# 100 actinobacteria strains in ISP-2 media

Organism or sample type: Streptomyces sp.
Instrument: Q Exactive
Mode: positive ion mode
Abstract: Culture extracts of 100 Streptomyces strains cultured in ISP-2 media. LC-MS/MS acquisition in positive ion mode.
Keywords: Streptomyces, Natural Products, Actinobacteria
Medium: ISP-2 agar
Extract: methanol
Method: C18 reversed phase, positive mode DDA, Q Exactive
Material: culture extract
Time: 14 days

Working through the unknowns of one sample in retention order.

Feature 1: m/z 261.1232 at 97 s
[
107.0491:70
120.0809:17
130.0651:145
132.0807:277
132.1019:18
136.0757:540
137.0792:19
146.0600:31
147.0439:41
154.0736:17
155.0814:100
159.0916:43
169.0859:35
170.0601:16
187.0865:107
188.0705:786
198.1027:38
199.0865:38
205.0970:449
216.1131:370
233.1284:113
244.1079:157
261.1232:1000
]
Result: Tentatively cyclo(tyrosyl-prolyl), O=C1NC(Cc2ccc(O)cc2)C(=O)N2CCCC12 or a related isomer (C14H16N2O3, [M+H]+).
Peak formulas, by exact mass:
- 107.0491 C7H7O+ (C7H10N2O2 lost)
- 130.0651 C9H8N+ (C5H9NO3 lost)
- 132.0807 C9H10N+ (C5H7NO3 lost)
- 136.0757 C8H10NO+ (C6H7NO2 lost)
- 147.0439 C9H7O2+ (C5H10N2O lost)
- 155.0814 C7H11N2O2+ (C7H6O lost)
- 159.0916 C10H11N2+ (C4H6O3 lost)
- 169.0859 C9H13O3+ (C5H4N2 lost)
- 187.0865 C11H11N2O+ (C3H6O2 lost)
- 188.0705 C11H10NO2+ (C3H7NO lost)
- 199.0865 C12H11N2O+ (C2H6O2 lost)
- 205.0970 C11H13N2O2+ (C3H4O lost)
- 233.1284 C13H17N2O2+ (CO lost)
- 261.1232 C14H17N2O3+ precursor

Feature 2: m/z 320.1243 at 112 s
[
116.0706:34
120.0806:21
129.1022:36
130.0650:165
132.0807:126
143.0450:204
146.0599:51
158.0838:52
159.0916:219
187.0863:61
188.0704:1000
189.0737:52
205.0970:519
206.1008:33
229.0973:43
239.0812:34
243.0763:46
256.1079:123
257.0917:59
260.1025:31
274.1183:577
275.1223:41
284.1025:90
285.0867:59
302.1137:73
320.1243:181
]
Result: Tentatively aspartyltryptophan, NC(CC(=O)O)C(=O)NC(Cc1c[nH]c2ccccc12)C(=O)O or a related isomer (C15H17N3O5, [M+H]+).
Candidates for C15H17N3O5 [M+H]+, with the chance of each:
- aspartyltryptophan, NC(CC(=O)O)C(=O)NC(Cc1c[nH]c2ccccc12)C(=O)O, p=55%
- NC(CC(=O)NC(Cc1c[nH]c2ccccc12)C(=O)O)C(=O)O, p=4%
- something else, p=41%
Peak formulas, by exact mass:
- 130.0650 C9H8N+ (C6H10N2O5 lost)
- 132.0807 C9H10N+ (C6H8N2O5 lost)
- 143.0450 C5H7N2O3+ (C10H11NO2 lost)
- 146.0599 C9H8NO+ (C6H10N2O4 lost)
- 159.0916 C10H11N2+ (C5H7NO5 lost)
- 187.0863 C11H11N2O+ (C4H7NO4 lost)
- 188.0704 C11H10NO2+ (C4H8N2O3 lost)
- 205.0970 C11H13N2O2+ (C4H5NO3 lost)
- 229.0973 C13H13N2O2+ (C2H5NO3 lost)
- 243.0763 C13H11N2O3+ (C2H7NO2 lost)
- 256.1079 C14H14N3O2+ (CH2O2 + H2O lost)
- 257.0917 C14H13N2O3+ (CH5NO2 lost)
- 274.1183 C14H16N3O3+ (CH2O2 lost)
- 284.1025 C15H14N3O3+ (2 H2O lost)
- 285.0867 C15H13N2O4+ (H2O + NH3 lost)
- 302.1137 C15H16N3O4+ (H2O lost)
- 320.1243 C15H18N3O5+ precursor

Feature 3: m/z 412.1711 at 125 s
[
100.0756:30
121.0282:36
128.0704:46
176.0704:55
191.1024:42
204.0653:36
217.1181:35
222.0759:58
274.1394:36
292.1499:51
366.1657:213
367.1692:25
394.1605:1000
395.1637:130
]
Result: Ion C18H26N3O8+, likely [M+H]+ of C18H25N3O8; structure open. This scan alone may not settle the call.
Candidates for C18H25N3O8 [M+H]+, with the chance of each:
- CC(=O)N(O)CCCCC(NC(=O)C(CO)NC(=O)c1ccccc1O)C(=O)O (in silico), p=11%
- something else, p=89%
Peak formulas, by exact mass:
- 128.0704 C6H10NO2+
- 176.0704 C10H10NO2+
- 191.1024 C7H15N2O4+
- 222.0759 C11H12NO4+ (C7H14N2O4 lost)
- 292.1499 C11H22N3O6+ (C7H4O2 lost)
- 366.1657 C17H24N3O6+ (CH2O2 lost)
- 394.1605 C18H24N3O7+ (H2O lost)

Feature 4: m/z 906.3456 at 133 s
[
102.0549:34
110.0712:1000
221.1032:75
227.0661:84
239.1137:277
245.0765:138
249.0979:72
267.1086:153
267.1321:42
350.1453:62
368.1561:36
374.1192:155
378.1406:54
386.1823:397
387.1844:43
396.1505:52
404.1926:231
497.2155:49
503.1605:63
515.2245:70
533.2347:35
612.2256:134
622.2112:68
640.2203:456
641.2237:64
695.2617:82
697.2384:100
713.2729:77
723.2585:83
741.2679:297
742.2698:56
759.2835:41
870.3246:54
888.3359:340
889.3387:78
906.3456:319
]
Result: Ion C38H52N9O17+, likely [M+H]+ of C38H51N9O17; structure open.
Peak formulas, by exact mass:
- 110.0712 C5H8N3+
- 227.0661 C9H11N2O5+
- 245.0765 C9H13N2O6+
- 267.1321 C9H15N8O2+
- 759.2835 C34H43N6O14+ (C4H9N3O3 lost)
- 870.3246 C38H48N9O15+ (2 H2O lost)
- 888.3359 C38H50N9O16+ (H2O lost)
- 906.3456 C38H52N9O17+ precursor

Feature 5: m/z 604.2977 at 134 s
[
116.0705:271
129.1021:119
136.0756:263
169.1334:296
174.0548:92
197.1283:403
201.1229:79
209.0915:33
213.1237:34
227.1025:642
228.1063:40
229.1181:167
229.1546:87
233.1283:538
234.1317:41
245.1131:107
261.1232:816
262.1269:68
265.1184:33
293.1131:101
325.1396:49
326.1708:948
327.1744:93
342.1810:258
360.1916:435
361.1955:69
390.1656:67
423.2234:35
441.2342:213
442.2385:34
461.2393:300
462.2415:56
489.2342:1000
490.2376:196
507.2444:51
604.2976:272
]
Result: Likely beta-casochemotide-1, CC(C)C(NC(=O)C1CCCN1C(=O)C(N)Cc1ccc(O)cc1)C(=O)NC(CCC(=O)O)C(=O)N1CCCC1C(=O)O or a close isomer (C29H41N5O9, [M+H]+).
Candidates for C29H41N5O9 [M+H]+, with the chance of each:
- beta-casochemotide-1, CC(C)C(NC(=O)C1CCCN1C(=O)C(N)Cc1ccc(O)cc1)C(=O)NC(CCC(=O)O)C(=O)N1CCCC1C(=O)O, p=73%
- something else, p=27%
Peak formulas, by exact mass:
- 116.0705 C5H10NO2+
- 136.0756 C8H10NO+
- 169.1334 C9H17N2O+
- 174.0548 C10H8NO2+
- 197.1283 C10H17N2O2+
- 201.1229 C9H17N2O3+
- 227.1025 C10H15N2O4+
- 229.1181 C10H17N2O4+
- 229.1546 C11H21N2O3+
- 233.1283 C13H17N2O2+
- 245.1131 C10H17N2O5+
- 261.1232 C14H17N2O3+
- 293.1131 C14H17N2O5+
- 325.1396 C15H21N2O6+
- 326.1708 C15H24N3O5+
- 342.1810 C19H24N3O3+
- 360.1916 C19H26N3O4+
- 390.1656 C19H24N3O6+
- 441.2342 C20H33N4O7+ (C9H9NO2 lost)
- 461.2393 C23H33N4O6+ (C6H9NO3 lost)
- 489.2342 C24H33N4O7+ (C5H9NO2 lost)
- 507.2444 C24H35N4O8+ (C5H7NO lost)
- 604.2976 C29H42N5O9+ precursor

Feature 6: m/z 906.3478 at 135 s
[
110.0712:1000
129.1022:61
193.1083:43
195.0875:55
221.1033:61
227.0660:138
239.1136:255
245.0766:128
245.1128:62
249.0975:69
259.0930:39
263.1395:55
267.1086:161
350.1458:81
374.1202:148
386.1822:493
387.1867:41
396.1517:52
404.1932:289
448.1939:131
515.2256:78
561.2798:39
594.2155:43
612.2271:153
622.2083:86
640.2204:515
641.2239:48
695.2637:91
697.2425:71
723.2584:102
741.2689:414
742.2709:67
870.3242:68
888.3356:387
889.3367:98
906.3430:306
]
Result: Ion C38H52N9O17+, likely [M+H]+ of C38H51N9O17; structure open.
Peak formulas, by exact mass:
- 110.0712 C5H8N3+
- 193.1083 C9H13N4O+
- 195.0875 C8H11N4O2+
- 221.1033 C10H13N4O2+
- 227.0660 C9H11N2O5+
- 245.0766 C9H13N2O6+
- 245.1128 C10H17N2O5+
- 263.1395 C14H19N2O3+
- 870.3242 C38H48N9O15+ (2 H2O lost)
- 888.3356 C38H50N9O16+ (H2O lost)
- 906.3430 C38H52N9O17+ precursor

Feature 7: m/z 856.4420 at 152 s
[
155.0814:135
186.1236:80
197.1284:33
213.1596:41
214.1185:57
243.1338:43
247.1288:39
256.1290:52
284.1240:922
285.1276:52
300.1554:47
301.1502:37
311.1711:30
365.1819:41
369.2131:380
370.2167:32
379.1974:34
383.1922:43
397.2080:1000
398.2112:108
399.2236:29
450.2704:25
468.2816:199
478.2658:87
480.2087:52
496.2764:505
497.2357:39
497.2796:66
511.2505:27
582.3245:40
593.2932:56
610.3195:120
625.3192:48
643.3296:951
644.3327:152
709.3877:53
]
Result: Ion C37H62N9O14+, likely [M+H]+ of C37H61N9O14; structure open. Class: Carboxylic acids and derivatives.
Candidates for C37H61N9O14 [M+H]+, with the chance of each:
- CCC(C)C(NC(=O)C(CCC(=O)O)NC(=O)CNC(=O)C1CCCN1C(=O)C(NC(=O)C(N)CC(N)=O)C(C)C)C(=O)NC(C(=O)NC(CCC(=O)O)C(=O)O)C(C)C (in silico), p=7%
- CC(C)CC(NC(=O)C(CCC(=O)O)NC(=O)CNC(=O)C1CCCN1C(=O)C(NC(=O)C(N)CC(N)=O)C(C)C)C(=O)NC(C(=O)NC(CCC(=O)O)C(=O)O)C(C)C (in silico), p=4%
- something else, p=89%
Peak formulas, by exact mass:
- 155.0814 C7H11N2O2+
- 186.1236 C8H16N3O2+
- 213.1596 C11H21N2O2+
- 214.1185 C9H16N3O3+
- 243.1338 C11H19N2O4+
- 256.1290 C11H18N3O4+

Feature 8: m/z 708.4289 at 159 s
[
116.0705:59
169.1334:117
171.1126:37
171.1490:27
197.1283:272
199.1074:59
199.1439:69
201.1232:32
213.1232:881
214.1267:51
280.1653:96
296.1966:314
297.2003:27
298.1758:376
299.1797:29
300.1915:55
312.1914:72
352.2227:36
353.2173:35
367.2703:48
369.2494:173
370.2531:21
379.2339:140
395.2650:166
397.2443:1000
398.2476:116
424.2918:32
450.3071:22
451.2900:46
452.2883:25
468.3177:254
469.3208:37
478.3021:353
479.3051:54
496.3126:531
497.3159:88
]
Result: Likely CC(C)C(NC(=O)C(NC(=O)C1CCCN1C(=O)C(N)C(C)O)C(C)C)C(=O)NC(C(=O)N1CCCC1C(=O)N1CCCC1C(=O)O)C(C)C or a close isomer (C34H57N7O9, [M+H]+).
Candidates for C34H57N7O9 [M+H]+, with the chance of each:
- CC(C)C(NC(=O)C(NC(=O)C1CCCN1C(=O)C(N)C(C)O)C(C)C)C(=O)NC(C(=O)N1CCCC1C(=O)N1CCCC1C(=O)O)C(C)C, p=80%
- something else, p=20%
Peak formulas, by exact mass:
- 116.0705 C5H10NO2+
- 169.1334 C9H17N2O+
- 197.1283 C10H17N2O2+
- 199.1074 C9H15N2O3+
- 199.1439 C10H19N2O2+
- 213.1232 C10H17N2O3+
- 280.1653 C14H22N3O3+
- 296.1966 C15H26N3O3+
- 496.3126 C24H42N5O6+

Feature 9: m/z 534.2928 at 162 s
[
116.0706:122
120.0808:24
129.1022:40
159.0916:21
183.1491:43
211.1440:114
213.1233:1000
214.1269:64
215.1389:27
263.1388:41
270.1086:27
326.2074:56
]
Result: Best ion formula, uncertain: C26H40N5O7+. Another ion of the same compound would help confirm this.
Peak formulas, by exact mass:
- 116.0706 C5H10NO2+
- 183.1491 C10H19N2O+
- 211.1440 C11H19N2O2+
- 213.1233 C10H17N2O3+
- 263.1388 C14H19N2O3+
- 326.2074 C16H28N3O4+

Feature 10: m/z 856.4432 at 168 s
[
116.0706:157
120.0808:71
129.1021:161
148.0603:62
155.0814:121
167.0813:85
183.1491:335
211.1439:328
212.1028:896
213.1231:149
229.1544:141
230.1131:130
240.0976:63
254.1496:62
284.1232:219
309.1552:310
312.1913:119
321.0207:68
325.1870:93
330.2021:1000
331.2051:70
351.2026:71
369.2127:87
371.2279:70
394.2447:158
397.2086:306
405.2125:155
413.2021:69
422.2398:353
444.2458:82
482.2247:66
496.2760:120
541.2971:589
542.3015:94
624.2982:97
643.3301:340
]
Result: Ion C37H62N9O14+, likely [M+H]+ of C37H61N9O14; structure open. This scan alone may not settle the call.
Peak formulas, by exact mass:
- 116.0706 C5H10NO2+
- 120.0808 C8H10N+
- 148.0603 C5H10NO4+
- 155.0814 C7H11N2O2+
- 167.0813 C8H11N2O2+
- 183.1491 C10H19N2O+
- 211.1439 C11H19N2O2+
- 212.1028 C9H14N3O3+
- 213.1231 C10H17N2O3+
- 229.1544 C11H21N2O3+
- 230.1131 C9H16N3O4+
- 240.0976 C10H14N3O4+
- 254.1496 C12H20N3O3+
- 284.1232 C12H18N3O5+
- 312.1913 C15H26N3O4+

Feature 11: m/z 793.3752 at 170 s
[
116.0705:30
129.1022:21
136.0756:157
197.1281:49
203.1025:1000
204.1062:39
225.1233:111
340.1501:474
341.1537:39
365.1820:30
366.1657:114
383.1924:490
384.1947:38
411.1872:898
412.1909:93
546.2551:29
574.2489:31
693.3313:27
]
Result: Ion C35H53N8O13+, likely [M+NH4]+ of C35H49N7O13; structure open.
Peak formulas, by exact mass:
- 136.0756 C8H10NO+
- 197.1281 C10H17N2O2+
- 203.1025 C8H15N2O4+
- 225.1233 C11H17N2O3+

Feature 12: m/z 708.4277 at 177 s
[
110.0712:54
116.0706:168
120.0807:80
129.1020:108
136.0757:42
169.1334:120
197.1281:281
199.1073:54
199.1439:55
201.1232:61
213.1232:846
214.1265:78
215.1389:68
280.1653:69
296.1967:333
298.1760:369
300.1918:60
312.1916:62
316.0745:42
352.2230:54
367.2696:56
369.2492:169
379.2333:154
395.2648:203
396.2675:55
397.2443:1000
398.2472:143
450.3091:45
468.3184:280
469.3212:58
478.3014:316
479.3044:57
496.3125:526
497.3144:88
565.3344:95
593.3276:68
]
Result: Likely CC(C)C(NC(=O)C(NC(=O)C1CCCN1C(=O)C(N)C(C)O)C(C)C)C(=O)NC(C(=O)N1CCCC1C(=O)N1CCCC1C(=O)O)C(C)C or a close isomer (C34H57N7O9, [M+H]+).
Candidates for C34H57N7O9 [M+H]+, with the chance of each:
- CC(C)C(NC(=O)C(NC(=O)C1CCCN1C(=O)C(N)C(C)O)C(C)C)C(=O)NC(C(=O)N1CCCC1C(=O)N1CCCC1C(=O)O)C(C)C, p=79%
- something else, p=21%
Peak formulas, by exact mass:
- 110.0712 C5H8N3+
- 116.0706 C5H10NO2+
- 120.0807 C8H10N+
- 136.0757 C8H10NO+
- 169.1334 C9H17N2O+
- 197.1281 C10H17N2O2+
- 199.1073 C9H15N2O3+
- 199.1439 C10H19N2O2+
- 201.1232 C9H17N2O3+
- 213.1232 C10H17N2O3+
- 215.1389 C10H19N2O3+
- 280.1653 C14H22N3O3+
- 296.1967 C15H26N3O3+
- 496.3125 C24H42N5O6+
- 593.3276 C28H45N6O8+ (C6H13NO lost)

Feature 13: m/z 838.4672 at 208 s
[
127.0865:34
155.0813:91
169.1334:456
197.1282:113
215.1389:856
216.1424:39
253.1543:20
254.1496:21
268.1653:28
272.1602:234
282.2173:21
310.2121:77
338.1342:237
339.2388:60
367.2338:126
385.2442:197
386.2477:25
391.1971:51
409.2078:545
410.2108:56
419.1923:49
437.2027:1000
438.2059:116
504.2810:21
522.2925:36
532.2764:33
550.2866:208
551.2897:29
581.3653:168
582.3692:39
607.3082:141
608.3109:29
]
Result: Best ion formula, uncertain: C38H64N9O12+. Another ion of the same compound would help confirm this.
Peak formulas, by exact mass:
- 155.0813 C7H11N2O2+
- 169.1334 C9H17N2O+
- 197.1282 C10H17N2O2+
- 215.1389 C10H19N2O3+
- 272.1602 C12H22N3O4+
- 310.2121 C16H28N3O3+

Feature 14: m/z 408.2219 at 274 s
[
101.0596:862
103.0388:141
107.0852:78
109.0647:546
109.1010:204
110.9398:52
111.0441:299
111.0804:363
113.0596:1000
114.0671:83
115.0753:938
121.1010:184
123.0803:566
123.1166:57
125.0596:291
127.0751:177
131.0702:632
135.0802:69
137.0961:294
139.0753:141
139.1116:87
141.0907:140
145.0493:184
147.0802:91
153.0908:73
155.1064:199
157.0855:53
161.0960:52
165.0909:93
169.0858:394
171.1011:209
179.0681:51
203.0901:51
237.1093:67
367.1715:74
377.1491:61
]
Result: Ion C18H34NO9+, likely [M+NH4]+ of C18H30O9; structure open.
Peak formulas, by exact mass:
- 101.0596 C5H9O2+
- 103.0388 C4H7O3+
- 107.0852 C8H11+
- 109.0647 C7H9O+
- 109.1010 C8H13+
- 111.0441 C6H7O2+
- 111.0804 C7H11O+
- 113.0596 C6H9O2+
- 115.0753 C6H11O2+
- 121.1010 C9H13+
- 123.0803 C8H11O+
- 123.1166 C9H15+
- 125.0596 C7H9O2+
- 127.0751 C7H11O2+
- 131.0702 C6H11O3+
- 135.0802 C9H11O+
- 137.0961 C9H13O+
- 139.0753 C8H11O2+
- 139.1116 C9H15O+
- 141.0907 C8H13O2+
- 145.0493 C6H9O4+
- 147.0802 C10H11O+
- 153.0908 C9H13O2+
- 155.1064 C9H15O2+
- 157.0855 C8H13O3+
- 161.0960 C11H13O+
- 165.0909 C10H13O2+
- 169.0858 C9H13O3+
- 171.1011 C9H15O3+

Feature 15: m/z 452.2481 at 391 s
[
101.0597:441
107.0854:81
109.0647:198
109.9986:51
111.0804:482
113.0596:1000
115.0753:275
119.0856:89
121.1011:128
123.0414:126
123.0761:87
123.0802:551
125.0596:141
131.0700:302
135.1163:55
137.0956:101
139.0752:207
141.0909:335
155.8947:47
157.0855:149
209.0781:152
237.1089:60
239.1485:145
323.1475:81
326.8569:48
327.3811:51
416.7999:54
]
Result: Ion C20H38NO10+, likely [M+NH4]+ of C20H34O10; structure open. Another ion of the same compound would help confirm this.
Peak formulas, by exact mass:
- 101.0597 C5H9O2+
- 107.0854 C8H11+
- 109.0647 C7H9O+
- 111.0804 C7H11O+
- 113.0596 C6H9O2+
- 115.0753 C6H11O2+
- 119.0856 C9H11+
- 121.1011 C9H13+
- 123.0802 C8H11O+
- 125.0596 C7H9O2+
- 131.0700 C6H11O3+
- 135.1163 C10H15+
- 137.0956 C9H13O+
- 139.0752 C8H11O2+
- 141.0909 C8H13O2+
- 157.0855 C8H13O3+
- 239.1485 C10H23O6+
- 323.1475 C17H23O6+ (C3H15NO4 lost)

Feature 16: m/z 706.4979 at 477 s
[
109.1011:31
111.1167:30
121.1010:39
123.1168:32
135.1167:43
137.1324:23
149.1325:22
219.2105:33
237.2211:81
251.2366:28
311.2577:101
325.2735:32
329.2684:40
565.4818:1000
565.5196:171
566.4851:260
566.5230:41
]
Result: Formula candidates: C37H73NO9P+ (score 0.23, explains 96%). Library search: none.
